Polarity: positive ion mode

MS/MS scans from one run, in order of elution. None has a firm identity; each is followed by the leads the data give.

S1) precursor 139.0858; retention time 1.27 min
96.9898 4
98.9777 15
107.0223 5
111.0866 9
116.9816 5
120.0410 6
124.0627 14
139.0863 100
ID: Ion formula probably C7H11N2O+. A better scan would help confirm this.

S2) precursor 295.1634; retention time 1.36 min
84.9598 5
86.0951 9
115.0066 7
120.0625 5
121.0878 9
130.0447 8
136.0758 100 C8H10NO+
137.0761 10
149.0673 12
181.1342 6 C10H17N2O+
182.0880 16
195.0986 10
240.9508 9
250.1207 8
255.0265 5
260.1213 12
273.0477 6
279.1842 11
280.1156 6
295.1604 29
ID: Tentatively H-Tyr-Leu-OH, CC(C)CC(NC(=O)C(N)Cc1ccc(O)cc1)C(=O)O or a related isomer (C15H22N2O4, [M+H]+). A better scan would help confirm this.
Ranked candidates for C15H22N2O4 [M+H]+: H-Tyr-Leu-OH, CC(C)CC(NC(=O)C(N)Cc1ccc(O)cc1)C(=O)O, p=0.13; H-Tyr-Ile-OH, CCC(C)C(NC(=O)C(N)Cc1ccc(O)cc1)C(=O)O, p=0.04; not listed, p=0.83

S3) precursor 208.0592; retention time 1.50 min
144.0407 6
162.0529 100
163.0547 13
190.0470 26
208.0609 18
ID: Composition C10H10NO4+; not identified further. A better scan would help confirm this.
